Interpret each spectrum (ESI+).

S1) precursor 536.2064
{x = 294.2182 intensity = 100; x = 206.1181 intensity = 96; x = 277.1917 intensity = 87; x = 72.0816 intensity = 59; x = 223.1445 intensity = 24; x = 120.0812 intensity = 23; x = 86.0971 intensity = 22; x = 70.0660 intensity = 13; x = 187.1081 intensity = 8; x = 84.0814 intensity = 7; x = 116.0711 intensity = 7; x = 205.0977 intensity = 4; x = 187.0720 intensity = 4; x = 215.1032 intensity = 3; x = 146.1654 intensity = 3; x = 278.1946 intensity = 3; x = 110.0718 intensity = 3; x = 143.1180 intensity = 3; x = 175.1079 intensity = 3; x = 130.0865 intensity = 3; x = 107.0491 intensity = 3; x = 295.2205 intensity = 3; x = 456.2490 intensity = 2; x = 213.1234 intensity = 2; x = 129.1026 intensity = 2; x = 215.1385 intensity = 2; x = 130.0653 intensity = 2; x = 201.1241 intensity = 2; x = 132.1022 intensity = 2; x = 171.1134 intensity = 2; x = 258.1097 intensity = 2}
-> Ion C25H34N3O8S+, likely [M+H]+ of C25H33N3O8S; structure open. Retention time: 586 s.
Peak formulas, by exact mass: 294.2182 C16H28N3O2+; 277.1917 C16H25N2O2+; 223.1445 C12H19N2O2+; 206.1181 C12H16NO2+; 205.0977 C11H13N2O2+; 187.1081 C8H15N2O3+; 187.0720 C7H11N2O4+; 120.0812 C8H10N+; 116.0711 C5H10NO2+; 86.0971 C5H12N+; 84.0814 C5H10N+; 72.0816 C4H10N+; 70.0660 C4H8N+

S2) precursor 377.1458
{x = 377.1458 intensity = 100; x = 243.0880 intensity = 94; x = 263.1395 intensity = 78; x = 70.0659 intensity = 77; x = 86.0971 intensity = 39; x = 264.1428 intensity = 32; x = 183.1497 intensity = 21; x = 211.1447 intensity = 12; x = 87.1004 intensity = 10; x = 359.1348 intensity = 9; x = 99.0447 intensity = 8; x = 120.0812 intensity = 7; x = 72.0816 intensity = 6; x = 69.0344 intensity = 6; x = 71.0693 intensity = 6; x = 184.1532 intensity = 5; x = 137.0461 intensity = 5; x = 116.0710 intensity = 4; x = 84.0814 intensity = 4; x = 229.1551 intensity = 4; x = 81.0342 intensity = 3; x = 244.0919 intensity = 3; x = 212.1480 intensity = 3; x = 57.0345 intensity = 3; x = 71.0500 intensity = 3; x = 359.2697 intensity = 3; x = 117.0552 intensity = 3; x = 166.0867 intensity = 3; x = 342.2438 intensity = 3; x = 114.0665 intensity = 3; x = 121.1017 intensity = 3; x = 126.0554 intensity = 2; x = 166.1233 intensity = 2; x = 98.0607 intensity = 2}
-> [M+H]+ of C17H20N4O6; best candidate, uncertain: Riboflavin, Cc1cc2nc3c(=O)[nH]c(=O)nc-3n(CC(O)C(O)C(O)CO)c2cc1C. Retention time: 587 s.
Ranked candidates for C17H20N4O6 [M+H]+: Riboflavin, Cc1cc2nc3c(=O)[nH]c(=O)nc-3n(CC(O)C(O)C(O)CO)c2cc1C, p=0.54; Cc1cccc2c1nc1c(=O)n(C)c(=O)nc-1n2CC(O)C(O)C(O)CO, p=0.11; Cc1cc2nc3[nH]c(=O)n(CC(O)C(O)C(O)CO)c(=O)c3nc2cc1C, p=0.11; Cc1cc2nc(-c3nnco3)c(=O)n(CC(O)C(O)C(O)CO)c2cc1C, p=0.08; none of these, p=0.16
Peak formulas, by exact mass: 377.1458 C17H21N4O6+ precursor; 359.1348 C17H19N4O5+; 263.1395 C14H19N2O3+; 137.0461 C5H5N4O+; 120.0812 C8H10N+; 116.0710 C5H10NO2+; 99.0447 C5H7O2+; 86.0971 C5H12N+; 84.0814 C5H10N+; 72.0816 C4H10N+; 70.0659 C4H8N+; 69.0344 C4H5O+

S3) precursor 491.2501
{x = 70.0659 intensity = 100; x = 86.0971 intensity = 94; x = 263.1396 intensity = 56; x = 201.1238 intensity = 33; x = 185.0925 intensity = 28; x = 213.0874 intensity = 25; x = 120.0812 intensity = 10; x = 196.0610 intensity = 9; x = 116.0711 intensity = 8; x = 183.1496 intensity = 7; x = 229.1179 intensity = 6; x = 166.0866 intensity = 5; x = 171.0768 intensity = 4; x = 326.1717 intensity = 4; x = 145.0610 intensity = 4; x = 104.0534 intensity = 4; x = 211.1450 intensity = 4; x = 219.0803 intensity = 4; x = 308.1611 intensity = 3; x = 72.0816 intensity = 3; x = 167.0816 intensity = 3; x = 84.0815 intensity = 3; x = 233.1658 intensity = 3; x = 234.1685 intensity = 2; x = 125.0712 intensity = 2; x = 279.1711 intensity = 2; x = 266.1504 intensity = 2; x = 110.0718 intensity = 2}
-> Ion C24H35N4O7+, likely [M+H]+ of C24H34N4O7; structure open. Retention time: 588 s.
Ranked candidates for C24H34N4O7 [M+H]+: CCC(C)C(NC(=O)C(N)CC(=O)O)C(=O)N1CCCC1C(=O)NC(Cc1ccccc1)C(=O)O, p=0.07; CC(C)CC(N)C(=O)NC(CC(=O)O)C(=O)N1CCCC1C(=O)NC(Cc1ccccc1)C(=O)O (in silico), p=0.03; none of these, p=0.90
Peak formulas, by exact mass: 326.1717 C15H24N3O5+; 263.1396 C14H19N2O3+; 213.0874 C9H13N2O4+; 201.1238 C9H17N2O3+; 196.0610 C9H10NO4+; 185.0925 C8H13N2O3+; 183.1496 C10H19N2O+; 171.0768 C7H11N2O3+; 166.0866 C9H12NO2+; 145.0610 C5H9N2O3+; 120.0812 C8H10N+; 116.0711 C5H10NO2+; 86.0971 C5H12N+; 70.0659 C4H8N+

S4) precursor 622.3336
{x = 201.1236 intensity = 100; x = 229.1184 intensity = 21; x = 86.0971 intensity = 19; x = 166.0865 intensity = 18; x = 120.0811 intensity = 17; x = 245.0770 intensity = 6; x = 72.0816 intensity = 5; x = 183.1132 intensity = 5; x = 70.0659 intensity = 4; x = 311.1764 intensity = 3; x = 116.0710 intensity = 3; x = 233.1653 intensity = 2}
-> Low-mass fragments fit 120.0811 C8H10N+, 86.0971 C5H12N+, 72.0816 C4H10N+. Retention time: 588 s.

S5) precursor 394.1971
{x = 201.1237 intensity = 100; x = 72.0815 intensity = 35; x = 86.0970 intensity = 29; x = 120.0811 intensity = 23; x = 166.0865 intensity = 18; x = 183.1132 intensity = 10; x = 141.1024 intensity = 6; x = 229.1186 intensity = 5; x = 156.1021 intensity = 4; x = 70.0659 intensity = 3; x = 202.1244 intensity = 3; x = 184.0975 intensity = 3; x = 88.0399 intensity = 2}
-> [M+H]+ of C19H27N3O6; a weak lead is Asp-Ile-Phe, CCC(C)C(NC(=O)C(N)CC(=O)O)C(=O)NC(Cc1ccccc1)C(=O)O or something close to it. Retention time: 589 s.
Ranked candidates for C19H27N3O6 [M+H]+: Asp-Ile-Phe, CCC(C)C(NC(=O)C(N)CC(=O)O)C(=O)NC(Cc1ccccc1)C(=O)O, p=0.44; Asp-Leu-Phe, CC(C)CC(NC(=O)C(N)CC(=O)O)C(=O)NC(Cc1ccccc1)C(=O)O, p=0.07; none of these, p=0.49
Peak formulas, by exact mass: 229.1186 C10H17N2O4+; 201.1237 C9H17N2O3+; 183.1132 C9H15N2O2+; 166.0865 C9H12NO2+; 156.1021 C8H14NO2+; 141.1024 C7H13N2O+; 120.0811 C8H10N+; 86.0970 C5H12N+; 72.0815 C4H10N+

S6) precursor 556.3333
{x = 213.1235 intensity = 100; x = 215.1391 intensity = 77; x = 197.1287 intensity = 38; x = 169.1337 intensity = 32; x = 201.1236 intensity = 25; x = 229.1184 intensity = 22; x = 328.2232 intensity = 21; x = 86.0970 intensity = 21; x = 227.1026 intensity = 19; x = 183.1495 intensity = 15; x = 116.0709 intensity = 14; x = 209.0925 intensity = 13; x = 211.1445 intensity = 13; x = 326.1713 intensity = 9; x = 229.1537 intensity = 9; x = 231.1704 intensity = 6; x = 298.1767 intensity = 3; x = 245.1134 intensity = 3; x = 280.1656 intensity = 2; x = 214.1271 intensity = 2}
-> Ion formula probably C26H46N5O8+. A better scan would help confirm this. Retention time: 591 s.
Peak formulas, by exact mass: 328.2232 C16H30N3O4+; 326.1713 C15H24N3O5+; 231.1704 C11H23N2O3+; 229.1184 C10H17N2O4+; 215.1391 C10H19N2O3+; 213.1235 C10H17N2O3+; 211.1445 C11H19N2O2+; 209.0925 C10H13N2O3+; 201.1236 C9H17N2O3+; 197.1287 C10H17N2O2+; 183.1495 C10H19N2O+; 169.1337 C9H17N2O+; 116.0709 C5H10NO2+; 86.0970 C5H12N+

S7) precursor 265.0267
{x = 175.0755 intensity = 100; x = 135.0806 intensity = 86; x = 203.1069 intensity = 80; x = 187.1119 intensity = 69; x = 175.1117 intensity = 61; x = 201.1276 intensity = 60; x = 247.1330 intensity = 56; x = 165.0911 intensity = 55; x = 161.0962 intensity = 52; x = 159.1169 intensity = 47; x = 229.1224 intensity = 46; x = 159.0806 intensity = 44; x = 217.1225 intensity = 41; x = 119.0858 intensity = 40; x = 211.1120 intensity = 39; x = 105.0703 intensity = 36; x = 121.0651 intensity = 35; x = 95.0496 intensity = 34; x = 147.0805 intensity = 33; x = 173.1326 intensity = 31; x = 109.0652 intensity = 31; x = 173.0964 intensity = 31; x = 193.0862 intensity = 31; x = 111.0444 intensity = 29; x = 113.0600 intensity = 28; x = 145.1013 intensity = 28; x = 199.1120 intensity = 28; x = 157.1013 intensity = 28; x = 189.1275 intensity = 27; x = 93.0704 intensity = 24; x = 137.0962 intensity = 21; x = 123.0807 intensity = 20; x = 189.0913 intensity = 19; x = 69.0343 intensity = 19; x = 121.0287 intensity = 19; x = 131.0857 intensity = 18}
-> Low-mass fragments fit 105.0703 C8H9+, 95.0496 C6H7O+, 69.0343 C4H5O+. Retention time: 591 s.

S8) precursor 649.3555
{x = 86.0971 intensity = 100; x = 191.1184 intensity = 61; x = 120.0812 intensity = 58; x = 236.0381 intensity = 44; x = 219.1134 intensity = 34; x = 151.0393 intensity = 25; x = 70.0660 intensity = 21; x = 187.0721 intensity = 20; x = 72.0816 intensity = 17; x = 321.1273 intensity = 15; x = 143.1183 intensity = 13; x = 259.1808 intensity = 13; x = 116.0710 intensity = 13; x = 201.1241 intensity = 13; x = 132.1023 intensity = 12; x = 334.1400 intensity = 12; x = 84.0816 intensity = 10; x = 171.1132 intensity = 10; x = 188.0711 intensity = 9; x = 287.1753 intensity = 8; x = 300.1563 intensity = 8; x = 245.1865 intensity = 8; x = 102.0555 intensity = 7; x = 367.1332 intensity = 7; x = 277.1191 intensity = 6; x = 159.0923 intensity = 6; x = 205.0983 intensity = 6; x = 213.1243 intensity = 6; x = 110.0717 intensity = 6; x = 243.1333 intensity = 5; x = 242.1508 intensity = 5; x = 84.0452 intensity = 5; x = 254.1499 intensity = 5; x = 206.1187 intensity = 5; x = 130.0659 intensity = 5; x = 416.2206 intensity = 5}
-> Ion C31H49N6O9+, likely [M+H]+ of C31H48N6O9; structure open. Class: Polypeptides. A better scan would help confirm this. Retention time: 592 s.
Peak formulas, by exact mass: 416.2206 C22H30N3O5+; 300.1563 C13H22N3O5+; 277.1191 C14H17N2O4+; 259.1808 C16H23N2O+; 245.1865 C12H25N2O3+; 242.1508 C11H20N3O3+; 219.1134 C12H15N2O2+; 213.1243 C10H17N2O3+; 206.1187 C12H16NO2+; 205.0983 C11H13N2O2+; 201.1241 C9H17N2O3+; 191.1184 C11H15N2O+; 188.0711 C11H10NO2+; 187.0721 C7H11N2O4+; 171.1132 C8H15N2O2+; 159.0923 C10H11N2+; 151.0393 C8H7O3+; 143.1183 C7H15N2O+; 132.1023 C6H14NO2+; 130.0659 C9H8N+; 120.0812 C8H10N+; 116.0710 C5H10NO2+; 110.0717 C5H8N3+; 102.0555 C4H8NO2+; 86.0971 C5H12N+; 84.0816 C5H10N+; 84.0452 C4H6NO+; 72.0816 C4H10N+; 70.0660 C4H8N+

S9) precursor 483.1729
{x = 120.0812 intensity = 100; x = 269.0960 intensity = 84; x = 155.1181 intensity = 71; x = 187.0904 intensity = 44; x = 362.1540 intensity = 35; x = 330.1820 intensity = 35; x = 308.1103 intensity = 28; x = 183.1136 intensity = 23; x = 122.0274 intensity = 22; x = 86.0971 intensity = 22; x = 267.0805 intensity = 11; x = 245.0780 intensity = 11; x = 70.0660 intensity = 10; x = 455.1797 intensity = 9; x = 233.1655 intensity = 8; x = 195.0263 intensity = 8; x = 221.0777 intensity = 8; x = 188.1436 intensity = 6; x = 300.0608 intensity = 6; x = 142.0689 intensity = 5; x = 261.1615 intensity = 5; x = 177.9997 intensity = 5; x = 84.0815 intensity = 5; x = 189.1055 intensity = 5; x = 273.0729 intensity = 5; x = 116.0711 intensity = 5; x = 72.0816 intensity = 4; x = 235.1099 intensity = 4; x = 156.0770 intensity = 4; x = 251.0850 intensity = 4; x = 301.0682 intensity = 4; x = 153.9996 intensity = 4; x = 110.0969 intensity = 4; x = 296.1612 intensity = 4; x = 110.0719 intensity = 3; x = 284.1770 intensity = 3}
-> Low-mass fragments fit 120.0812 C8H10N+, 86.0971 C5H12N+, 70.0660 C4H8N+. Retention time: 592 s.

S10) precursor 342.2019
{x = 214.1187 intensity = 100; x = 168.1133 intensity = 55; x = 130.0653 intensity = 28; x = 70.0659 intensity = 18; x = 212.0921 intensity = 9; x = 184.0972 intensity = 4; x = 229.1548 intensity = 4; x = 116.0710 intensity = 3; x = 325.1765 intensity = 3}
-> Ion C16H28N3O5+, likely [M+H]+ of C16H27N3O5; structure open. A better scan would help confirm this. Retention time: 593 s.
Peak formulas, by exact mass: 229.1548 C11H21N2O3+; 214.1187 C9H16N3O3+; 212.0921 C10H14NO4+; 184.0972 C9H14NO3+; 168.1133 C8H14N3O+; 130.0653 C9H8N+; 70.0659 C4H8N+

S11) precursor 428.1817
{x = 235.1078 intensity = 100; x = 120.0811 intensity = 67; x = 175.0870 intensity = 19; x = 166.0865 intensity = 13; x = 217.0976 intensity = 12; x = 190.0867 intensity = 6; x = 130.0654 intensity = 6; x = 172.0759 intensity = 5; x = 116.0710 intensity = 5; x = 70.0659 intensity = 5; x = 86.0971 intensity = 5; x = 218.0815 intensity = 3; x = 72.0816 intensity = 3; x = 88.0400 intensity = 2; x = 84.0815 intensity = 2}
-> [M+H]+ of C22H25N3O6; probably Asp-Phe-Phe, NC(CC(=O)O)C(=O)NC(Cc1ccccc1)C(=O)NC(Cc1ccccc1)C(=O)O or a near isomer. Retention time: 594 s.
Ranked candidates for C22H25N3O6 [M+H]+: Asp-Phe-Phe, NC(CC(=O)O)C(=O)NC(Cc1ccccc1)C(=O)NC(Cc1ccccc1)C(=O)O, p=0.74; none of these, p=0.26
Peak formulas, by exact mass: 235.1078 C12H15N2O3+; 217.0976 C12H13N2O2+; 190.0867 C11H12NO2+; 175.0870 C10H11N2O+; 172.0759 C11H10NO+; 166.0865 C9H12NO2+; 130.0654 C9H8N+; 120.0811 C8H10N+; 116.0710 C5H10NO2+; 86.0971 C5H12N+; 70.0659 C4H8N+

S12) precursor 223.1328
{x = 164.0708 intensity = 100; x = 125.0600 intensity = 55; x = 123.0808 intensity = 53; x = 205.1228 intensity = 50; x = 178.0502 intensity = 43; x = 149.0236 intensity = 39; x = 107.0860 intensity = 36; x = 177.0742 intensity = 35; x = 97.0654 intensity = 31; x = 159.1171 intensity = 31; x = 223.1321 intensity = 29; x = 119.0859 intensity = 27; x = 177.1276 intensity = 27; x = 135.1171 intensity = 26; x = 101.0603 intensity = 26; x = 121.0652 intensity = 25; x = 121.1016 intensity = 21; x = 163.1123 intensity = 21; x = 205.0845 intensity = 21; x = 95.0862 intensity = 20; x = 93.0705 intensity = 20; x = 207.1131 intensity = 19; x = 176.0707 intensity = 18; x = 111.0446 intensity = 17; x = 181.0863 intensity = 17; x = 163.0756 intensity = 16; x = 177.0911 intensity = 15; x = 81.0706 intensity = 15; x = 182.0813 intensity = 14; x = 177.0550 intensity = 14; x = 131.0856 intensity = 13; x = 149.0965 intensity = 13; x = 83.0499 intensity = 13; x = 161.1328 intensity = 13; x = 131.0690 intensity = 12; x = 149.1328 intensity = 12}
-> The ion is C13H19O3+. Retention time: 595 s.
Peak formulas, by exact mass: 223.1321 C13H19O3+ precursor; 205.1228 C13H17O2+; 181.0863 C10H13O3+; 177.1276 C12H17O+; 177.0911 C11H13O2+; 163.1123 C11H15O+; 163.0756 C10H11O2+; 161.1328 C12H17+; 159.1171 C12H15+; 149.1328 C11H17+; 149.0965 C10H13O+; 135.1171 C10H15+; 131.0856 C10H11+; 125.0600 C7H9O2+; 123.0808 C8H11O+; 121.1016 C9H13+; 121.0652 C8H9O+; 119.0859 C9H11+; 111.0446 C6H7O2+; 107.0860 C8H11+; 101.0603 C5H9O2+; 97.0654 C6H9O+; 95.0862 C7H11+; 93.0705 C7H9+; 83.0499 C5H7O+; 81.0706 C6H9+

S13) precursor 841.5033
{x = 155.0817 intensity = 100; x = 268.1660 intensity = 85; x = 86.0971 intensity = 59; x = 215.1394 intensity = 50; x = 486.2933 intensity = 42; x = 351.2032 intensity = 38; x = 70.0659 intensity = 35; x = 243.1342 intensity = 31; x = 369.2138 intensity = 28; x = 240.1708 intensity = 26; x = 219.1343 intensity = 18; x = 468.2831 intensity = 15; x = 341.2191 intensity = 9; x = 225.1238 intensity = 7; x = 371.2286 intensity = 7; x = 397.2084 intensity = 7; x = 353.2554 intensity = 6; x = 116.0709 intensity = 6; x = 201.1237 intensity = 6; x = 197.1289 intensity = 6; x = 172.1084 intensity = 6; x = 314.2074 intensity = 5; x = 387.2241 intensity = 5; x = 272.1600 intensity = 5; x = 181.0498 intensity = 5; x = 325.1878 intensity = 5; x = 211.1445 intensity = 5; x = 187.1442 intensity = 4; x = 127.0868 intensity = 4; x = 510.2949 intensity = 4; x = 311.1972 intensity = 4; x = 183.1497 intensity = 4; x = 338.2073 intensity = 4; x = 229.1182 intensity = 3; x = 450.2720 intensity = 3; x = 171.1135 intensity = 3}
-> Low-mass fragments fit 172.1084 C7H14N3O2+, 116.0709 C5H10NO2+, 86.0971 C5H12N+, 70.0659 C4H8N+. Retention time: 597 s.

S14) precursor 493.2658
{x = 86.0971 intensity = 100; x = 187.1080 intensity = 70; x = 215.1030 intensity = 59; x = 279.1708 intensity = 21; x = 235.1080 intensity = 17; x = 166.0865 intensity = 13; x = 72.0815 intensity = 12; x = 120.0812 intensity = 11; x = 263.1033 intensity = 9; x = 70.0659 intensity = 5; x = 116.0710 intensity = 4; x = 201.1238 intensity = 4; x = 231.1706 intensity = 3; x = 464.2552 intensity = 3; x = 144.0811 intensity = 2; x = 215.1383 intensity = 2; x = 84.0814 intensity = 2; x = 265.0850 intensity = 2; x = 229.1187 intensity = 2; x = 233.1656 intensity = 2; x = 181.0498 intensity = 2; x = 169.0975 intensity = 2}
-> Tentative formulas, best first: C24H37N4O7+, score 0.09. Low-mass fragments fit 120.0812 C8H10N+, 86.0971 C5H12N+, 72.0815 C4H10N+, 70.0659 C4H8N+. Retention time: 598 s.

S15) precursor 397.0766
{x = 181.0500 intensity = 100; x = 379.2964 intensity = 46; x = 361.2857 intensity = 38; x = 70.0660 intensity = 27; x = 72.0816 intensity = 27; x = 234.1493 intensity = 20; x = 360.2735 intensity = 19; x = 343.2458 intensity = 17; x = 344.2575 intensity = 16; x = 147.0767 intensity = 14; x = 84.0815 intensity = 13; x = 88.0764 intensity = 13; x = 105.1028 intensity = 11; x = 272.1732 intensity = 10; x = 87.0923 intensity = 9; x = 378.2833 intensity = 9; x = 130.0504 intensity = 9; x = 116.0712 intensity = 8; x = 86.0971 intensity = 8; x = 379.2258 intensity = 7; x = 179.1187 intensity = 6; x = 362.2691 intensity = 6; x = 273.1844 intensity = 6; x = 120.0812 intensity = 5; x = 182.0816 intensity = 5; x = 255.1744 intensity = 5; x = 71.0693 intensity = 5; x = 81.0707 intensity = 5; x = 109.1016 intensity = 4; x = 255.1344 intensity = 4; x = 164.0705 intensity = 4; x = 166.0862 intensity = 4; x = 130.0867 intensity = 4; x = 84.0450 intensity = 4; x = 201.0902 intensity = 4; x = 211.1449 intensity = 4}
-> Low-mass fragments fit 147.0767 C5H11N2O3+, 130.0504 C5H8NO3+, 120.0812 C8H10N+, 116.0712 C5H10NO2+, 105.1028 C4H13N2O+, 88.0764 C4H10NO+, 87.0923 C4H11N2+, 86.0971 C5H12N+, 84.0815 C5H10N+, 72.0816 C4H10N+, 70.0660 C4H8N+. Retention time: 598 s.

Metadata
Species: Mus musculus
Mass spectrometer: Q-Exactive
Study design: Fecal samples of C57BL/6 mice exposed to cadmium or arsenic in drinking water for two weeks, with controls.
Material: feces
Time: 2 weeks exposure
Strain: C57BL/6
Method: nanoLC Q-Exactive positive DDA
Medium: drinking water
Dataset: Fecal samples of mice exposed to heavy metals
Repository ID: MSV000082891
